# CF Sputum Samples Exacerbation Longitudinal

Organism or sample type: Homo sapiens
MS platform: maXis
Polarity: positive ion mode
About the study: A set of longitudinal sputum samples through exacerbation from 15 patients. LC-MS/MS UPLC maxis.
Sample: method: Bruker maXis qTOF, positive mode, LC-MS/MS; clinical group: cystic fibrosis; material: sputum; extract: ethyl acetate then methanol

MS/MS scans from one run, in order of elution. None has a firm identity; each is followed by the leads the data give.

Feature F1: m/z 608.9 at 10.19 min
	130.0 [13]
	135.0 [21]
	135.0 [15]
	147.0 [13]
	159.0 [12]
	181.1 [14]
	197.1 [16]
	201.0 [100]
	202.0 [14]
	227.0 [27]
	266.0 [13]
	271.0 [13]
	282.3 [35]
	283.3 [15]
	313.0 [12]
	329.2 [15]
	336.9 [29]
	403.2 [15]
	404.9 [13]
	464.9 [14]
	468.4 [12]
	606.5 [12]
Likely inorganic or metal-containing ion.

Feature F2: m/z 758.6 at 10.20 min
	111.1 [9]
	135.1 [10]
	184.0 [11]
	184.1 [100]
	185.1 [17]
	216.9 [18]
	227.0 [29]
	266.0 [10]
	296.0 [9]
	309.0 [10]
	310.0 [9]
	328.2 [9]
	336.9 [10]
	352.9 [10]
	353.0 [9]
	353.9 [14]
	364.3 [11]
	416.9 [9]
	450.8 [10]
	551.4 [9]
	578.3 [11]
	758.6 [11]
Ion formula probably C42H81NO8P+.

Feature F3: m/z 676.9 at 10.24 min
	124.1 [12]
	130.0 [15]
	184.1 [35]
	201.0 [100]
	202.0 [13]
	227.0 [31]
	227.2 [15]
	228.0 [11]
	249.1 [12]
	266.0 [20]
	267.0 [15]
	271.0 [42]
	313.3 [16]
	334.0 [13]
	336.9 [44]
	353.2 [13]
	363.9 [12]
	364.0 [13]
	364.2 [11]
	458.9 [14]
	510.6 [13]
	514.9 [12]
Likely inorganic or metal-containing ion.

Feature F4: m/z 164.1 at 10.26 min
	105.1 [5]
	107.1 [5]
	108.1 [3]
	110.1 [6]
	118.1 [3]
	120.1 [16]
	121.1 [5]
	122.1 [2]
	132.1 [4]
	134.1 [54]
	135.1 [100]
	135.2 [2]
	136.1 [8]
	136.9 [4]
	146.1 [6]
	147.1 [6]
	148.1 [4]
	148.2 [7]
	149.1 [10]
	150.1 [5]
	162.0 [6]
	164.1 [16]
C11H18N+; most likely C11H17N as [M+H]+. No structure assigned.

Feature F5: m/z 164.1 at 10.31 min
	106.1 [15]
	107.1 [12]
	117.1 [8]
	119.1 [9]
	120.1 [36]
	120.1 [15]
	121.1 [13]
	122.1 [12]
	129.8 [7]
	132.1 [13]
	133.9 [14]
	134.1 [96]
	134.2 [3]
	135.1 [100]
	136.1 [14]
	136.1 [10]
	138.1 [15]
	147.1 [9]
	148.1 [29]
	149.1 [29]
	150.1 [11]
C11H18N+; most likely C11H17N as [M+H]+. No structure assigned.

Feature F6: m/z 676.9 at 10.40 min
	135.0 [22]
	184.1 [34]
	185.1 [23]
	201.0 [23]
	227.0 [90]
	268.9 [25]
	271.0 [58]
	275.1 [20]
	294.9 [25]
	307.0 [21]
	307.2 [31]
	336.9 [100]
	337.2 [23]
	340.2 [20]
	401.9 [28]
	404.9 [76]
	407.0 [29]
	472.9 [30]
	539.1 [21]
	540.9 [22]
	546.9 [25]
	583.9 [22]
Likely inorganic or metal-containing ion.

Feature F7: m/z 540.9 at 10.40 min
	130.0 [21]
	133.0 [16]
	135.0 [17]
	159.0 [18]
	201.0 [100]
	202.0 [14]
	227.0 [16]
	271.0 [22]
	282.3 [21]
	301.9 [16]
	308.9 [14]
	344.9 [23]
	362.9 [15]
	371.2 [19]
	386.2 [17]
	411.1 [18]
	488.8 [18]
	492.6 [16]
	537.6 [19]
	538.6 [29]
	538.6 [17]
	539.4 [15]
Likely inorganic or metal-containing ion.

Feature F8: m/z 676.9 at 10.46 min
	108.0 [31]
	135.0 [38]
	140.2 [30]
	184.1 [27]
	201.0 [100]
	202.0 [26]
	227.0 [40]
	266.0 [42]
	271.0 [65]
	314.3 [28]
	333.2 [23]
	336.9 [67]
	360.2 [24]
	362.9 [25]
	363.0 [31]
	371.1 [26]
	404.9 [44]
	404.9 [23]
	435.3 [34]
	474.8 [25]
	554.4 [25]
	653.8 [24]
Likely inorganic or metal-containing ion.

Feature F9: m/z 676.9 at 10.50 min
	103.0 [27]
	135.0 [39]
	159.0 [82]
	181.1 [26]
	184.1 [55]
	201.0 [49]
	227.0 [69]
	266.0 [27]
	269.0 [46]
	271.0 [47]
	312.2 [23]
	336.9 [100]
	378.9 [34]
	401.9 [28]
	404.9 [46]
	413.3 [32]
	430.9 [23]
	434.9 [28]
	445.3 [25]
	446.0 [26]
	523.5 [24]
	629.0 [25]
Likely inorganic or metal-containing ion.

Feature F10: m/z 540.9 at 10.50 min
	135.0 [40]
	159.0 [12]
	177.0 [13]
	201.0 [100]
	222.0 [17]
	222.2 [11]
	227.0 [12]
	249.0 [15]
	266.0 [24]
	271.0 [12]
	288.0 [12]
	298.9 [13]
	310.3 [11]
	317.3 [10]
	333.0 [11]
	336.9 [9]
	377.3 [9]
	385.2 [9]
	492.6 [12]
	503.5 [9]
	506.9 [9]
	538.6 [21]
Likely inorganic or metal-containing ion.

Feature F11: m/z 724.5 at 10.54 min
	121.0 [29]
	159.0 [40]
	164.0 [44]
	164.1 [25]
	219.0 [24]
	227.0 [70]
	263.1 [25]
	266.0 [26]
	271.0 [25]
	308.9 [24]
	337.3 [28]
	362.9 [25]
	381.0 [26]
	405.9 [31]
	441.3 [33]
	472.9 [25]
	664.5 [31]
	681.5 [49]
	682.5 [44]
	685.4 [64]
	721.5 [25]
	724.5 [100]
Ion formula probably C39H76NNaO7P+. Another ion of the same compound would help confirm this.

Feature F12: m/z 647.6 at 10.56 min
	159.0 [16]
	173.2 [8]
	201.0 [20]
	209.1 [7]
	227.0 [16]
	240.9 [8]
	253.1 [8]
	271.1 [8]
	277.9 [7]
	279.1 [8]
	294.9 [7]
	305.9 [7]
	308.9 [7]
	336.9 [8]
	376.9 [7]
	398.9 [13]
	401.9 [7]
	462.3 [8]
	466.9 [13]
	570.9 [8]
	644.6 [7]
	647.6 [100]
Likely inorganic or metal-containing ion.

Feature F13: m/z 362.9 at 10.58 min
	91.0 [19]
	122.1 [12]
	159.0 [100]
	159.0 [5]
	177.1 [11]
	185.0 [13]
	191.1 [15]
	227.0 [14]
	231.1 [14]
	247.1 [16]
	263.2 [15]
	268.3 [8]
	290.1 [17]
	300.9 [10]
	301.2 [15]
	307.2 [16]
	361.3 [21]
Likely inorganic or metal-containing ion. This scan alone may not settle the call.

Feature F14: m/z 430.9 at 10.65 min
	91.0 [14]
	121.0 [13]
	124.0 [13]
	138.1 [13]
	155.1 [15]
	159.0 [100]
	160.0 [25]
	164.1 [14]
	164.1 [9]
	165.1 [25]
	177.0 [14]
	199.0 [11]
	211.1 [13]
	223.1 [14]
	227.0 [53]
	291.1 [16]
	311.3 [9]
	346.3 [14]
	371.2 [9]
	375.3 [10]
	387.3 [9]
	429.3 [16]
Likely inorganic or metal-containing ion. This scan alone may not settle the call.

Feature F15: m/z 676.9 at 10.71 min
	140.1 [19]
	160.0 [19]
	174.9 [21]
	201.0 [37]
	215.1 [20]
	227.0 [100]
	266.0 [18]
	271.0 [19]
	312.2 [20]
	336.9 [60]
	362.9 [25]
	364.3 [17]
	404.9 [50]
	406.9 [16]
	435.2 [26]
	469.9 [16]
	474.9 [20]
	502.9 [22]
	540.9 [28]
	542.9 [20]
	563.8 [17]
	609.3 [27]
Likely inorganic or metal-containing ion.

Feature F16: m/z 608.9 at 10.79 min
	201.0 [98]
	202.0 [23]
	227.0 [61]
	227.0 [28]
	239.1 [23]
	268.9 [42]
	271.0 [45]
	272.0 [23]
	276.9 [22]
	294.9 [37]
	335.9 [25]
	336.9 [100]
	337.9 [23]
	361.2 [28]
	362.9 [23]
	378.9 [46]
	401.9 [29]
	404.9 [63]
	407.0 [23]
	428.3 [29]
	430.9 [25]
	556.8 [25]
Likely inorganic or metal-containing ion.

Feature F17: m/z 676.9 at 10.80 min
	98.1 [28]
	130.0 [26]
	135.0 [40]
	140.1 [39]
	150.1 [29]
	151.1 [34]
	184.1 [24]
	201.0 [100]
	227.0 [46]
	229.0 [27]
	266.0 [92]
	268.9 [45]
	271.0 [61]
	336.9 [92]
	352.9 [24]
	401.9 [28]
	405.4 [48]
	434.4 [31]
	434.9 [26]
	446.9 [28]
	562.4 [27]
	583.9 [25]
Likely inorganic or metal-containing ion.

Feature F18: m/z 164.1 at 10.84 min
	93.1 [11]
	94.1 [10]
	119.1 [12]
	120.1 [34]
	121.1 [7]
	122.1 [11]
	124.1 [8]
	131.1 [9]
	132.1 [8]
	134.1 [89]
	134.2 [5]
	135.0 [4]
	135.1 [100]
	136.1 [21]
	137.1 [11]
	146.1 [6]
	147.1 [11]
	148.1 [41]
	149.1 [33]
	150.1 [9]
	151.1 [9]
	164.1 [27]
C11H18N+; most likely C11H17N as [M+H]+. No structure assigned. This scan alone may not settle the call.

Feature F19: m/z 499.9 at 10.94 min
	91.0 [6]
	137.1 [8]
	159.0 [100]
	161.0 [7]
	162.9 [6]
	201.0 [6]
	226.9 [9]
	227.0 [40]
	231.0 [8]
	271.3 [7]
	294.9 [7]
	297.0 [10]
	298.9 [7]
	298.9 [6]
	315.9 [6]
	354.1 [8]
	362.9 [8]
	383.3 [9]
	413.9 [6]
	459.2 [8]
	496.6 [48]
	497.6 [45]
Likely inorganic or metal-containing ion.

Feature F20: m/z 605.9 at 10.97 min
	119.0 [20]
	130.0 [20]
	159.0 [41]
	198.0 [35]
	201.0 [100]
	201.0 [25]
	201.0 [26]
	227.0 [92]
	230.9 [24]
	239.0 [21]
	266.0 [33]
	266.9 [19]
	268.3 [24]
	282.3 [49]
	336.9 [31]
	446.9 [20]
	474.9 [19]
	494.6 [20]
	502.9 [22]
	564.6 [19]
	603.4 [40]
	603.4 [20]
Likely inorganic or metal-containing ion.

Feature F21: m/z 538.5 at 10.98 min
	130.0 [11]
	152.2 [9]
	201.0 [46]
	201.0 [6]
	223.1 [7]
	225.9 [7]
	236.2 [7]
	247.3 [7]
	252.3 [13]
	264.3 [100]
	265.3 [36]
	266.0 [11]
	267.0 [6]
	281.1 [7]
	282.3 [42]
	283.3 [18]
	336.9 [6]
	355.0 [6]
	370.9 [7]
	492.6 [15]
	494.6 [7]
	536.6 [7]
The ion is C34H68NO3+. This scan alone may not settle the call.

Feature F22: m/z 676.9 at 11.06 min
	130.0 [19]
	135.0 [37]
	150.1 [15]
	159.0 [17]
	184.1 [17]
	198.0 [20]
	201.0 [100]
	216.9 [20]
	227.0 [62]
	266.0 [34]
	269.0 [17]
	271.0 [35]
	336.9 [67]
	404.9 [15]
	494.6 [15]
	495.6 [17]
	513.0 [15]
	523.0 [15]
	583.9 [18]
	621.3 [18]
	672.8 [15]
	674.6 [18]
Likely inorganic or metal-containing ion.
